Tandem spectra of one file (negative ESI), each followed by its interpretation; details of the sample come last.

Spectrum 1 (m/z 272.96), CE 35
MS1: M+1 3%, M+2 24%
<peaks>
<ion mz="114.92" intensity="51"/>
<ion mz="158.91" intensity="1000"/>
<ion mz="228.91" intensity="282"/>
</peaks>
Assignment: Likely inorganic or metal-containing ion. A better scan would help confirm this. Estimated probability 0.78. It comes off at 10.0 min.

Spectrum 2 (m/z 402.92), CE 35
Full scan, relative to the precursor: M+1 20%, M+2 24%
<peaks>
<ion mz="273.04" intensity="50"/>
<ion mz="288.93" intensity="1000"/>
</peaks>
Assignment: Likely inorganic or metal-containing ion. A better scan would help confirm this. Estimated probability 0.78. It comes off at 10.2 min.

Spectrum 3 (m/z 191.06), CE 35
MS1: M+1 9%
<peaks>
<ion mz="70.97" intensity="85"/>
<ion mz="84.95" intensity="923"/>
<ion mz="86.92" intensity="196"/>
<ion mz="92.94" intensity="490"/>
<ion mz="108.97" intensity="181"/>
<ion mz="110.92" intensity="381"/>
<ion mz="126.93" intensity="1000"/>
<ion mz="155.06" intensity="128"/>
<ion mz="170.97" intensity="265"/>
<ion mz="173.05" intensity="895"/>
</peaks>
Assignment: Ion formula probably C7H11O6-. This spectrum alone may not be enough to confirm it. It comes off at 12.5 min.

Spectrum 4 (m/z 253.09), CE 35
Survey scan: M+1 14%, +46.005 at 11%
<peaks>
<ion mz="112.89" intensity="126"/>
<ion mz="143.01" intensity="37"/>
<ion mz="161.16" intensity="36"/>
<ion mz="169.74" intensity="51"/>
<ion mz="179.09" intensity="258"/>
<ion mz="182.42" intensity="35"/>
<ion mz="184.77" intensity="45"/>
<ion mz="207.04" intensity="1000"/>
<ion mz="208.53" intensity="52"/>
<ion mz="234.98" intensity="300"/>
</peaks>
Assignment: Ion formula probably C9H17O8-. This spectrum alone may not be enough to confirm it. It comes off at 25.8 min.

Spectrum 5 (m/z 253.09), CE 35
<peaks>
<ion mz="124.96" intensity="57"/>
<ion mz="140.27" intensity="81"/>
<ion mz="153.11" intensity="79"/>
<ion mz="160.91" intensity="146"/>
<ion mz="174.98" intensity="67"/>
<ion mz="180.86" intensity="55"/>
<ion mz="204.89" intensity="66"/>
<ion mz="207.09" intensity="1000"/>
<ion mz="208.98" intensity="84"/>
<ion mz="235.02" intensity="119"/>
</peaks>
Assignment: Ion formula probably C9H17O8-. This spectrum alone may not be enough to confirm it. It comes off at 27.2 min.

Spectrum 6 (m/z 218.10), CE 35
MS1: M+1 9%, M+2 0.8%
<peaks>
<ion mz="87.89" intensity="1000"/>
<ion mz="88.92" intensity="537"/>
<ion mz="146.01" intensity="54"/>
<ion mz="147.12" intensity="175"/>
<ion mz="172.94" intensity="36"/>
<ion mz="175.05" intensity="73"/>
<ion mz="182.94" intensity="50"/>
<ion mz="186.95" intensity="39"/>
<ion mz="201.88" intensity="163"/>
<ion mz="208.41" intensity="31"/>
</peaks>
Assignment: Ion formula probably C9H16NO5-. This spectrum alone may not be enough to confirm it. It comes off at 28.1 min.

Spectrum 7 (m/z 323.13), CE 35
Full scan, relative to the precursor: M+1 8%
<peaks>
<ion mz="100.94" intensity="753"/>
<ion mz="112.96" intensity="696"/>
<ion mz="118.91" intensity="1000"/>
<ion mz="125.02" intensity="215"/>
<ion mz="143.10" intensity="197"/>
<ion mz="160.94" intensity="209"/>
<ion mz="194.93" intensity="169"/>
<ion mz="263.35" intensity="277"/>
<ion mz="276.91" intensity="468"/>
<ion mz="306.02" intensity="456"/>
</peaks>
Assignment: Ion formula probably C13H23O9-. This spectrum alone may not be enough to confirm it. It comes off at 30.7 min.

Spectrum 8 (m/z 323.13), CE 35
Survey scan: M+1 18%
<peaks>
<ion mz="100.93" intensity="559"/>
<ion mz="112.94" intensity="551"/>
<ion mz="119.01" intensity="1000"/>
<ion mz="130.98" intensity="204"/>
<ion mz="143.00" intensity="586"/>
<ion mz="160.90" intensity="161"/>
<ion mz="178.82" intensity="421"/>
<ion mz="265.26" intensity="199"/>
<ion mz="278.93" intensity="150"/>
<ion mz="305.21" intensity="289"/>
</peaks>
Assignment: Ion formula probably C13H23O9-. This spectrum alone may not be enough to confirm it. It comes off at 31.3 min.

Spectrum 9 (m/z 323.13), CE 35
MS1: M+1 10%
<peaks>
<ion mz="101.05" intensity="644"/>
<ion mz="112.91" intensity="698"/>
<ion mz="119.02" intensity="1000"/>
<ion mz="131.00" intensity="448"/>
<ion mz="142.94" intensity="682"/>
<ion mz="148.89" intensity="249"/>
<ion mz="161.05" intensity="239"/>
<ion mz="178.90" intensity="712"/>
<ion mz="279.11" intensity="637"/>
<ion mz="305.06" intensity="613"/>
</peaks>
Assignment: Ion formula probably C13H23O9-. This spectrum alone may not be enough to confirm it. It comes off at 34.1 min.

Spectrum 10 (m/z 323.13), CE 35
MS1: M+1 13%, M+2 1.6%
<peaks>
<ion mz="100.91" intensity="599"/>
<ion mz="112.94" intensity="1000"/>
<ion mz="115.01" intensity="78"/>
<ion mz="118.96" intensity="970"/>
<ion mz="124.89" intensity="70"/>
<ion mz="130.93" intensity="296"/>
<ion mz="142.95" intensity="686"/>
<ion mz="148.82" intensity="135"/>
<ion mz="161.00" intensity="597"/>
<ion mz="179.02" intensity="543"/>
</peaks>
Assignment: Ion formula probably C13H23O9-. This spectrum alone may not be enough to confirm it. It comes off at 34.5 min.

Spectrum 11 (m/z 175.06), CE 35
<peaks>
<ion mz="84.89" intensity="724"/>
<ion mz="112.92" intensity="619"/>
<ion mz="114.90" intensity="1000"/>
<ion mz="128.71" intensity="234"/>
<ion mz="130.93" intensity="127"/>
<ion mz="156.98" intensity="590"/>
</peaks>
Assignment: Ion formula probably C7H11O5-. This spectrum alone may not be enough to confirm it. It comes off at 36.1 min.

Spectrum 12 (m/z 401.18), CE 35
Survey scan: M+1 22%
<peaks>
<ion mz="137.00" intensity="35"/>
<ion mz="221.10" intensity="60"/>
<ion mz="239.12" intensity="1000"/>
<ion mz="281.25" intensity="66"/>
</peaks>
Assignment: Ion formula probably C19H29O9-. This spectrum alone may not be enough to confirm it. It comes off at 41.3 min.

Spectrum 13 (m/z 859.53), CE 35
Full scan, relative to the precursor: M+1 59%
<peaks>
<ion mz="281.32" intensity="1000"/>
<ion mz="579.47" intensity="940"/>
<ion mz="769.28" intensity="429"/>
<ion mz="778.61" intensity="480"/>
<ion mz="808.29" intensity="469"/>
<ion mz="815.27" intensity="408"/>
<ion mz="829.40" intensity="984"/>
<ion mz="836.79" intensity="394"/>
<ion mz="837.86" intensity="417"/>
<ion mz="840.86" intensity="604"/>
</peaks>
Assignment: Ion formula probably C45H80O13P-. This spectrum alone may not be enough to confirm it. It comes off at 45.9 min.

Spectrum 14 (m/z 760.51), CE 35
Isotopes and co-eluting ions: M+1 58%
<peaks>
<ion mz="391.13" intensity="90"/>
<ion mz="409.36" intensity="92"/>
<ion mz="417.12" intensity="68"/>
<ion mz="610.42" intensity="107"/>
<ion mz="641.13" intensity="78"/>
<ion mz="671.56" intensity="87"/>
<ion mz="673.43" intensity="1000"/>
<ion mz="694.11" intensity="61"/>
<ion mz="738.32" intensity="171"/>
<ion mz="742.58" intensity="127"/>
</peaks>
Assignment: Ion formula probably C40H75NO10P-. This spectrum alone may not be enough to confirm it. Estimated probability 0.72. It comes off at 46.0 min.

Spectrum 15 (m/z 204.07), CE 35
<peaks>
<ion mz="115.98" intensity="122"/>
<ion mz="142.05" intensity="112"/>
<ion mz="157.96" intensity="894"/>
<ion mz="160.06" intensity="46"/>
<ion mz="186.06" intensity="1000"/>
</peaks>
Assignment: Ion formula probably C11H10NO3-. This spectrum alone may not be enough to confirm it. It comes off at 48.3 min.

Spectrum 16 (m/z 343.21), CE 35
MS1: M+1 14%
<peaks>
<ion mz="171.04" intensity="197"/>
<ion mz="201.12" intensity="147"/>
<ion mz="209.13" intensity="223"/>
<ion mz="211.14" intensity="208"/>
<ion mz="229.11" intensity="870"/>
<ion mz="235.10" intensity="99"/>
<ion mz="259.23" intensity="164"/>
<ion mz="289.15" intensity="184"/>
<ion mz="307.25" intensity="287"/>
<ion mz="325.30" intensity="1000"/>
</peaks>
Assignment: Ion formula probably C18H31O6-. This spectrum alone may not be enough to confirm it. It comes off at 50.4 min.

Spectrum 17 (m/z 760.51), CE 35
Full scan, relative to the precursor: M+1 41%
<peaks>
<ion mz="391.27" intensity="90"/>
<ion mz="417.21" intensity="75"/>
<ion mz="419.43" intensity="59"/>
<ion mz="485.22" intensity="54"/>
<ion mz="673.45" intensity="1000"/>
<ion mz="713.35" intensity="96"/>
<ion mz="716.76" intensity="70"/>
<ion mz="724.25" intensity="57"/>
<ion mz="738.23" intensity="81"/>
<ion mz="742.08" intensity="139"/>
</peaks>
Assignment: Ion formula probably C40H75NO10P-. This spectrum alone may not be enough to confirm it. It comes off at 50.4 min.

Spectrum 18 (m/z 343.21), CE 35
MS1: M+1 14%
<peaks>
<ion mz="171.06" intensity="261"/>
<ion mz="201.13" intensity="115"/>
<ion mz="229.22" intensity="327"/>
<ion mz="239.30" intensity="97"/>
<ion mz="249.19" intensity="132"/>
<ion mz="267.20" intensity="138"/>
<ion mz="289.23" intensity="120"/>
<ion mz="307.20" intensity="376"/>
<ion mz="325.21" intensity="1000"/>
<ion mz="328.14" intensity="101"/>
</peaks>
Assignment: Ion formula probably C18H31O6-. This spectrum alone may not be enough to confirm it. It comes off at 51.8 min.

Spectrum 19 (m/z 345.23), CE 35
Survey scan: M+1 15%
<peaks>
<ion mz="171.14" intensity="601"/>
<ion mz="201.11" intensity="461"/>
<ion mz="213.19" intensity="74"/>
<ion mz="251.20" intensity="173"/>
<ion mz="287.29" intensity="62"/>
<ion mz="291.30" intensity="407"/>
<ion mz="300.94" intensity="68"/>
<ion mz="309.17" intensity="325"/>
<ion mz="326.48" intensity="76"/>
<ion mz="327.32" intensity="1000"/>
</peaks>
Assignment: Ion formula probably C18H33O6-. This spectrum alone may not be enough to confirm it. It comes off at 52.4 min.

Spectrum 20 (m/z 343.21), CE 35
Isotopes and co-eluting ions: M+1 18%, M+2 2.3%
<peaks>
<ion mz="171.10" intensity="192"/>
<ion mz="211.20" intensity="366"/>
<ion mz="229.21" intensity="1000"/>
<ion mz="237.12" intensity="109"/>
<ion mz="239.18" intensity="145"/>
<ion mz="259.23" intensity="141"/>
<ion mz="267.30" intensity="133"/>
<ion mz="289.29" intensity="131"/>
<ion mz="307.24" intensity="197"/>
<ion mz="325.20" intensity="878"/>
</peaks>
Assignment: Ion formula probably C18H31O6-. This spectrum alone may not be enough to confirm it. It comes off at 53.4 min.

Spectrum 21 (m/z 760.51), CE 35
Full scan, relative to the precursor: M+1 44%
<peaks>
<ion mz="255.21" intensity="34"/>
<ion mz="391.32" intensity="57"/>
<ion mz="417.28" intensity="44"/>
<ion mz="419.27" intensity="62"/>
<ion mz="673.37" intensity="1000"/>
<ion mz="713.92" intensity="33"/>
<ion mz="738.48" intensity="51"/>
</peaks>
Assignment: Ion formula probably C40H75NO10P-. This spectrum alone may not be enough to confirm it. It comes off at 53.7 min.

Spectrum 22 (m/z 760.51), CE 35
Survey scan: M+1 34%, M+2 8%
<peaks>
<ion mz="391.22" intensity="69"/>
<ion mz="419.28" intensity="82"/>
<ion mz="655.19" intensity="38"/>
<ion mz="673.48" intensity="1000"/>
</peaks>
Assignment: Ion formula probably C40H75NO10P-. This spectrum alone may not be enough to confirm it. It comes off at 56.5 min.

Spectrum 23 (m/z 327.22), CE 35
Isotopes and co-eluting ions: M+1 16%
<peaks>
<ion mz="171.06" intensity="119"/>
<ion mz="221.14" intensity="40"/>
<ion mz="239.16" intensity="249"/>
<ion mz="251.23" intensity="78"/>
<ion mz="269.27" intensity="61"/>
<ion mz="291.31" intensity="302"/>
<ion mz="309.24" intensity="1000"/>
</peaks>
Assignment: Ion formula probably C18H31O5-. This spectrum alone may not be enough to confirm it. It comes off at 58.4 min.

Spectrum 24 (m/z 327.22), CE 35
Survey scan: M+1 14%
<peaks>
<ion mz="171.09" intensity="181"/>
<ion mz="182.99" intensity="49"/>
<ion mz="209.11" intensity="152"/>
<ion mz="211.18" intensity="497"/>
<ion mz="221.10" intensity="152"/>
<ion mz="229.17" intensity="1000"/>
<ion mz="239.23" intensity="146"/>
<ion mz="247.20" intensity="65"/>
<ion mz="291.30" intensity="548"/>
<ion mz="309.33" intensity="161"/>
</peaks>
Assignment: Ion formula probably C18H31O5-. This spectrum alone may not be enough to confirm it. It comes off at 59.3 min.

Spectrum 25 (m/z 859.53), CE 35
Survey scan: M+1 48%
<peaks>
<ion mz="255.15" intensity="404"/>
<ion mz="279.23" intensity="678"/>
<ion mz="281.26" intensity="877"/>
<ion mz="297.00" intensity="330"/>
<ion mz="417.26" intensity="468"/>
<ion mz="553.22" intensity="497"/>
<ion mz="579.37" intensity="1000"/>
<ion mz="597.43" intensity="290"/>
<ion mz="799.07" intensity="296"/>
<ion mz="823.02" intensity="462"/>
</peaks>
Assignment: Ion formula probably C45H80O13P-. This spectrum alone may not be enough to confirm it. It comes off at 60.7 min.

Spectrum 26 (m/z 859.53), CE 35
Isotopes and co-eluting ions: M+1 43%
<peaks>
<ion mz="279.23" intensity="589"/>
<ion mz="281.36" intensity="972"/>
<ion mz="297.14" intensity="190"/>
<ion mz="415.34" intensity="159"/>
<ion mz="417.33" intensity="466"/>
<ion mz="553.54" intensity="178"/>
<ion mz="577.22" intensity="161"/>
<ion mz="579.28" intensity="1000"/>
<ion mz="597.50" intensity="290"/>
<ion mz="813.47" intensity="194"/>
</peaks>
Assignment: Ion formula probably C45H80O13P-. This spectrum alone may not be enough to confirm it. It comes off at 61.2 min.

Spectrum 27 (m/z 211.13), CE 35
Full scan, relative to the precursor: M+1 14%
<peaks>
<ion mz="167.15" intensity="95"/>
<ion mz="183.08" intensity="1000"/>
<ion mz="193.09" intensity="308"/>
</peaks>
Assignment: Ion formula probably C12H19O3-. This spectrum alone may not be enough to confirm it. It comes off at 61.8 min.

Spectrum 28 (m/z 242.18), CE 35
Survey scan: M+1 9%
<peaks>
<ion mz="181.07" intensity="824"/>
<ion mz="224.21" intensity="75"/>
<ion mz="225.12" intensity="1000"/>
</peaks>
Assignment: Ion formula probably C13H24NO3-. This spectrum alone may not be enough to confirm it. It comes off at 62.6 min.

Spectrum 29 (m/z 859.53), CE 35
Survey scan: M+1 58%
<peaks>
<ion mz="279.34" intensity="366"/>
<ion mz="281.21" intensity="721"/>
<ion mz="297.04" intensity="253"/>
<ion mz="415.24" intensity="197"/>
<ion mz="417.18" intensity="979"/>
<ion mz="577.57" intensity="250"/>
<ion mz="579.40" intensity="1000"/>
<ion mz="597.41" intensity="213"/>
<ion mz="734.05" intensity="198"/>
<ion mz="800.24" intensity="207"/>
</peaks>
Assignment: Ion formula probably C45H80O13P-. This spectrum alone may not be enough to confirm it. Estimated probability 0.80. It comes off at 62.7 min.

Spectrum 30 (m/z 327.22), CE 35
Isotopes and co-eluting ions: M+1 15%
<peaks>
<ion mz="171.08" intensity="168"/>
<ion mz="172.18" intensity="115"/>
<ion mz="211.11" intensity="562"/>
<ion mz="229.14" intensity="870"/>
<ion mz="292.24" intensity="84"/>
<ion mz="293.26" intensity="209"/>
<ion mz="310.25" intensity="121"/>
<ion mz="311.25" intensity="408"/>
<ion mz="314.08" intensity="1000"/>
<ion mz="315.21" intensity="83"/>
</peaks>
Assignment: Ion formula probably C18H31O5-. This spectrum alone may not be enough to confirm it. It comes off at 63.8 min.

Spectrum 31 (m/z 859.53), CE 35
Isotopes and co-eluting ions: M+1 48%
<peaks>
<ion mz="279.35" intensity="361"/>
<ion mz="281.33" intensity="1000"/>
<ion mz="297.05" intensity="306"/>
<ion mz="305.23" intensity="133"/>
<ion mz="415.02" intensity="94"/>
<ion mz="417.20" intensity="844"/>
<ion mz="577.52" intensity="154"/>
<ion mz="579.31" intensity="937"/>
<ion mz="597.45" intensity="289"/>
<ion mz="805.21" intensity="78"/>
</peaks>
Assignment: Ion formula probably C45H80O13P-. This spectrum alone may not be enough to confirm it. Estimated probability 0.82. It comes off at 64.4 min.

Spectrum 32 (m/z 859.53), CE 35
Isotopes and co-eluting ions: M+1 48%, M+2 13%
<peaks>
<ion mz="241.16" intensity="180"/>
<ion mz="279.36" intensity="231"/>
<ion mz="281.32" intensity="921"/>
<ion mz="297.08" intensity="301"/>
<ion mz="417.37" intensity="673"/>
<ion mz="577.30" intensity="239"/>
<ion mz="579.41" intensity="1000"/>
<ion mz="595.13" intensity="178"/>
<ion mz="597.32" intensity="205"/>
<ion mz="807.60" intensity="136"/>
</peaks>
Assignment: Ion formula probably C45H80O13P-. This spectrum alone may not be enough to confirm it. Estimated probability 0.82. It comes off at 65.1 min.

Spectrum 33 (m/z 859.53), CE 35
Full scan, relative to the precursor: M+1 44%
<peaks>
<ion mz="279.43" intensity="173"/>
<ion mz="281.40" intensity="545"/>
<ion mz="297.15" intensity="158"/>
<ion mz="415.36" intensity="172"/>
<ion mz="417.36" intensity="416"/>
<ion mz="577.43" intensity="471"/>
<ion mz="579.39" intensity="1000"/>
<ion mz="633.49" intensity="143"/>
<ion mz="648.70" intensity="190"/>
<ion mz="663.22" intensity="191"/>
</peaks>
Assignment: Ion formula probably C45H80O13P-. This spectrum alone may not be enough to confirm it. Estimated probability 0.81. It comes off at 65.8 min.

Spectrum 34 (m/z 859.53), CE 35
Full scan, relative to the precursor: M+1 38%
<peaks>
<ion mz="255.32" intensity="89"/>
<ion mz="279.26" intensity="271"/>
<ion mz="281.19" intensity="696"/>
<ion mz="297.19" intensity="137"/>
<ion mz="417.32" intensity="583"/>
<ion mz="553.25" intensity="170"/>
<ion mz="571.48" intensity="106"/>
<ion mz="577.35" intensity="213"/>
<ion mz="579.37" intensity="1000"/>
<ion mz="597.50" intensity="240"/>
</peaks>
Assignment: Ion formula probably C45H80O13P-. This spectrum alone may not be enough to confirm it. Estimated probability 0.83. It comes off at 66.2 min.

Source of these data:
Listed for the study as a whole: food metagenome, blank sample
MS platform: LTQ-FT (Thermo Fisher Scientific)
This injection: organism: food metagenome; food: Bread
Data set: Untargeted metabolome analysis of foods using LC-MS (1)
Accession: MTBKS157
